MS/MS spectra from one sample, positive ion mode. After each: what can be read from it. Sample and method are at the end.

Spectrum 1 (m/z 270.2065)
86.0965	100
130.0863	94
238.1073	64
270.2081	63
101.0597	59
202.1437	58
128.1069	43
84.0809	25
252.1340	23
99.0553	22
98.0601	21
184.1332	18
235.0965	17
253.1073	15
Precursor loses C5H8 to 202.1437. Fragments: 130.0863 C6H12NO2+, 86.0965 C5H12N+. Ion C15H28NO3+, likely [M+H]+ of C15H27NO3; structure open. Observed at 304 s.

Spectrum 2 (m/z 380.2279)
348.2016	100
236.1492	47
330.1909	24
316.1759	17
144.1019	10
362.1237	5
Precursor loses CH4O to 348.2016. Tentative formulas, best first: C17H34NO8+, score 0.80. Assuming C17H34NO8+: fragment formulas: 348.2016 C16H30NO7+, 236.1492 C10H22NO5+. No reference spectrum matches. Observed at 190 s.

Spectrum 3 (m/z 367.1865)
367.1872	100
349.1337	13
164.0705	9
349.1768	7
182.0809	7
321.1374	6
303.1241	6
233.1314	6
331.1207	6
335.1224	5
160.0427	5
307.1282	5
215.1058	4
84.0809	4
Precursor loses H2O to 349.1768. Fragments with one fitting formula: 84.0809 C5H10N+. Commonly read as 84.0809 (lysine or pipecolate immonium), though other structures fit. No confident formula. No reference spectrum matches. Observed at 226 s.

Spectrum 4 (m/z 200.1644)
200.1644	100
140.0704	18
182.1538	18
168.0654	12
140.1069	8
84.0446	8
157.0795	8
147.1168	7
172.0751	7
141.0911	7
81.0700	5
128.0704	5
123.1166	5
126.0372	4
Precursor loses H2O to 182.1538, C3H9N to 141.0911. Assigned ions: 182.1538 C11H20NO+, 147.1168 C11H15+, 140.1069 C8H14NO+, 84.0446 C4H6NO+. Ion formula probably C11H22NO2+. Observed at 232 s.

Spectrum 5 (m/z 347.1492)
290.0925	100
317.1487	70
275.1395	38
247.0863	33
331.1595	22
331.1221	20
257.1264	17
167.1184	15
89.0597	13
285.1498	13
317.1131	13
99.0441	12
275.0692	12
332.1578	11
Fragment formulas: 99.0441 C5H7O2+, 89.0597 C4H9O2+. Ion C19H23O6+, likely [M+H]+ of C19H22O6; structure open. Some main peaks are unassigned, so the spectrum may be mixed. Observed at 291 s.

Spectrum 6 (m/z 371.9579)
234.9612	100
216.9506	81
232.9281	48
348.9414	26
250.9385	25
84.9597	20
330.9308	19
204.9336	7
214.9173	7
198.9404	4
Likely inorganic or metal-containing ion. Observed at 35 s.

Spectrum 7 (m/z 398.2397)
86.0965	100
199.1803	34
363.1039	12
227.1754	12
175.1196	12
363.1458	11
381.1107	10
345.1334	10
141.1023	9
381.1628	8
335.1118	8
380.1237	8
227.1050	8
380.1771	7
Fragments with one fitting formula: 141.1023 C7H13N2O+, 86.0965 C5H12N+. Commonly read as 86.0965 (leucine or isoleucine immonium), though other structures fit. No confident formula. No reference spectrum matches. Observed at 207 s.

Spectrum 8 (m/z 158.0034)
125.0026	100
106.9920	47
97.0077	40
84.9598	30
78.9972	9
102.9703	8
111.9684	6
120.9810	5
Probably not a sample metabolite as such: calcium adduct ion, CaC6H4N3+. Observed at 51 s.

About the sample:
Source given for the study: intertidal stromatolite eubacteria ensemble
Instrument: Q Exactive
Material: pool water (dissolved organic matter)
Method: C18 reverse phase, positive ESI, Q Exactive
Site: S7
Setting: stromatolite barrage pool
Dataset: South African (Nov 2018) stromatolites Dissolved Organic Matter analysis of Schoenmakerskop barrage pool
